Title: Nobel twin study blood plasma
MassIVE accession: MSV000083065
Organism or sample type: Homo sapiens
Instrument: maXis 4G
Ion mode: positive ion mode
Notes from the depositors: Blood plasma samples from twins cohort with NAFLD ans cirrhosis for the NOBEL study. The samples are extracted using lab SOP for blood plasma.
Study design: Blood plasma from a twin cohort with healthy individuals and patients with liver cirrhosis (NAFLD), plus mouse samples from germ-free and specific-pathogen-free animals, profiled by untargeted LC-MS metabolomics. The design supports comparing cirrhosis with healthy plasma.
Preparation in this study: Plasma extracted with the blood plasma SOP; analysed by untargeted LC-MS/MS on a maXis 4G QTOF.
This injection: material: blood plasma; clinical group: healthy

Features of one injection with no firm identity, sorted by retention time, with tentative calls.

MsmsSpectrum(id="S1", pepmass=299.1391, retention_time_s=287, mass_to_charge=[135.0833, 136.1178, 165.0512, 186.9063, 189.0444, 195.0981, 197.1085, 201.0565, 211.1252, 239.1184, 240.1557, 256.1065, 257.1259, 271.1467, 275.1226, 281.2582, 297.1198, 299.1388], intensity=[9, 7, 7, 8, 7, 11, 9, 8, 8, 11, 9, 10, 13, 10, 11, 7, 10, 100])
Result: Ion formula probably C17H19N2O3+. A better scan would help confirm this.

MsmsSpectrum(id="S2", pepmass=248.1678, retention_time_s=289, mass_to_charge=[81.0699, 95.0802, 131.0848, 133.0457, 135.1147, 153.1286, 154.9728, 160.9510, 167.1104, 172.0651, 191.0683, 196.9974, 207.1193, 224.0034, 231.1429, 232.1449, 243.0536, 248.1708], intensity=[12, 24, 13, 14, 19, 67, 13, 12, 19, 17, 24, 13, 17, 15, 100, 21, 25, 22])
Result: Ion formula probably C12H26NO2S+. A better scan would help confirm this.

MsmsSpectrum(id="S3", pepmass=209.0806, retention_time_s=290, mass_to_charge=[95.0858, 132.0546, 133.0626, 147.1181, 147.9692, 148.0505, 149.0573, 151.0715, 163.0738, 163.1490, 164.0805, 164.1518, 167.0704, 191.0704, 191.1192, 192.0735, 193.1187, 209.0806], intensity=[2, 3, 2, 2, 2, 19, 4, 2, 8, 9, 2, 3, 5, 100, 4, 16, 2, 58], ion=["", "", "", "", "", "", "", "", "", "", "", "", "C9H11O3+ (loss of C2H2O)", "C11H11O3+ (loss of H2O)", "", "", "", "precursor"])
Result: Ion C11H13O4+, likely [M+H]+ of C11H12O4; structure open. Confidence 0.82.

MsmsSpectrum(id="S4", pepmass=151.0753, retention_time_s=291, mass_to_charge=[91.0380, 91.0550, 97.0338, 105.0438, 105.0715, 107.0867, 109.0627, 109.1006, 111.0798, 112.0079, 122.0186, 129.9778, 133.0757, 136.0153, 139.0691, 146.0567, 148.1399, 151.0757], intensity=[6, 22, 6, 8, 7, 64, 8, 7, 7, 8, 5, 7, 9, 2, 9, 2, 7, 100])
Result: Ion C9H11O2+, likely [M+H]+ of C9H10O2; structure open.

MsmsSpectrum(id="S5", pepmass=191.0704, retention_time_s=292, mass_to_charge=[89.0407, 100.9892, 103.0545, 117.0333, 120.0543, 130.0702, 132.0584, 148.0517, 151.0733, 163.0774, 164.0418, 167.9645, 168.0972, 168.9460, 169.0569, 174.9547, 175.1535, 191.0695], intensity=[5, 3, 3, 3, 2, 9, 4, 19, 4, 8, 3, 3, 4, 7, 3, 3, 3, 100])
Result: The ion is C11H11O3+.

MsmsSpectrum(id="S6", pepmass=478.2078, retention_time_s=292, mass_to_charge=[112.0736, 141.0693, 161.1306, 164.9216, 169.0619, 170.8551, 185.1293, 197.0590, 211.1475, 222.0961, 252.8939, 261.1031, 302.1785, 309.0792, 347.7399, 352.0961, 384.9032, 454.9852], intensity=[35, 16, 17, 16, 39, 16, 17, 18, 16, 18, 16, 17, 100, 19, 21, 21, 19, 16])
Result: Ion formula probably C24H32NO9+. A better scan would help confirm this. Much of the strong signal is not assigned to this ion.

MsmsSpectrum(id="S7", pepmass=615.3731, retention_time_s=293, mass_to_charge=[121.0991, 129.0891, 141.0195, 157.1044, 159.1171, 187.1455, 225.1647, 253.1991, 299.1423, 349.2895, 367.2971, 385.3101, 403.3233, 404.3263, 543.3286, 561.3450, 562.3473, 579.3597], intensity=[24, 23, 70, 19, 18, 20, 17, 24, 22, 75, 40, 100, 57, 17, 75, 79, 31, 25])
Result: The ion is C32H55O11+. A better scan would help confirm this.

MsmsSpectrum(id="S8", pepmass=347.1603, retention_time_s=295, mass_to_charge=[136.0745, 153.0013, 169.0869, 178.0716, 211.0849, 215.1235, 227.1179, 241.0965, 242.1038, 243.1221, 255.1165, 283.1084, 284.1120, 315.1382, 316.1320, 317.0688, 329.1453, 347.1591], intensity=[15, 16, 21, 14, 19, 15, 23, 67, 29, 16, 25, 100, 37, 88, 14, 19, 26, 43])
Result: Ion formula probably C18H23N2O5+.
